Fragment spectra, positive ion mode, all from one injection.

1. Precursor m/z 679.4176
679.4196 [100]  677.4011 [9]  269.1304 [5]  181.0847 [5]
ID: Tentative composition C35H56N6NaO6+. Elutes at 481 s.
Possible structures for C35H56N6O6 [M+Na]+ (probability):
- Enalkiren, COc1ccc(CC(NC(=O)CC(C)(C)N)C(=O)NC(Cc2cnc[nH]2)C(=O)NC(CC2CCCCC2)C(O)C(O)CC(C)C)cc1 0.26
- other 0.74

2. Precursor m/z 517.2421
199.0219 [100][C6H8NaO6+]  341.2101 [60][C20H30NaO3+]  517.2379 [30][C26H38NaO9+ (precursor)]  342.2135 [17]  255.2108 [16]  301.2196 [16]  359.2206 [15][C20H32NaO4+]  181.0115 [11][C6H6NaO5+]  360.2234 [8]  185.1368 [7]  275.0104 [7]  200.0248 [7]  123.1170 [6][C9H15+]  491.1911 [6]
ID: Likely formula C26H38O9 ([M+Na]+, ion C26H38NaO9+). This ion alone may not settle the call. Elutes at 298 s.

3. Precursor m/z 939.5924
939.5950 [100][C56H84NaO10+ (precursor)]  937.5760 [4]  416.1815 [4]  415.1752 [3]  528.3037 [3]  471.2393 [2]  472.2411 [2]  529.3093 [2][C36H42NaO2+]  527.2984 [2][C29H44NaO7+]  638.3029 [1]  582.2463 [1]  581.2344 [1]  695.3730 [1]  639.3073 [1]
ID: Tentative composition C56H84NaO10+. This ion alone may not settle the call. Elutes at 565 s.

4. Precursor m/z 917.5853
470.2880 [100]  471.2945 [23]  449.3120 [12][C23H45O8+]  293.2116 [6]  468.2826 [6][C21H42NO10+]  492.2693 [5]
ID: Tentative composition C52H82N2NaO10+. Elutes at 302 s.

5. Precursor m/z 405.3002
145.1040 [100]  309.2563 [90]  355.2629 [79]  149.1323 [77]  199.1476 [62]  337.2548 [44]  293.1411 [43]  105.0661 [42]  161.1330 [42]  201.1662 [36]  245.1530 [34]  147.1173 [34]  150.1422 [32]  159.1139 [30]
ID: The ion is C25H41O4+. Elutes at 392 s.

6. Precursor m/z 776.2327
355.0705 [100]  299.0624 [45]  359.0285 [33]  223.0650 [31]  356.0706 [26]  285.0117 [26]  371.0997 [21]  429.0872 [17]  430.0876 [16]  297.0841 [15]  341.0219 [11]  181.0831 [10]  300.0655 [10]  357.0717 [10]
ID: Likely siloxane background ion. Elutes at 585 s.

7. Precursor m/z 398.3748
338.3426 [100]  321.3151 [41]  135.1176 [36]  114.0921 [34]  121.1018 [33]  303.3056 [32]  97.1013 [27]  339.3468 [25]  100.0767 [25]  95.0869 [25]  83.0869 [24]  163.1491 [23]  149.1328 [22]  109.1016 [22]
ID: Fragments with one fitting formula: 163.1491 C12H19+, 149.1328 C11H17+, 135.1176 C10H15+, 121.1018 C9H13+, 114.0921 C6H12NO+, 109.1016 C8H13+, 100.0767 C5H10NO+, 97.1013 C7H13+, 95.0869 C7H11+. Candidate ion formulas, none certain: C23H48N3O2+ (83% of fragment height). Elutes at 548 s.

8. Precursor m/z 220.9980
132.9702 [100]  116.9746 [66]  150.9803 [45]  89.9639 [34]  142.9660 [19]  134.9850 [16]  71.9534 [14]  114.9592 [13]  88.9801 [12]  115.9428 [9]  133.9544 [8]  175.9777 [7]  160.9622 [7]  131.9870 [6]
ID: Likely inorganic or metal-containing ion. Elutes at 740 s.

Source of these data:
Sample origin: Homo sapiens
MS platform: maXis
Study design: Human urine from 10 individuals was aliquoted in biological triplicates and stored under five different conditions. The study compares how storage method affects the urine metabolome.
This injection: treatment: storage in fridge for 24 hours; material: urine
Dataset: Urine Storage Study 5.16.22
Tags: Human, Urine, Metabolomics, Storage Study
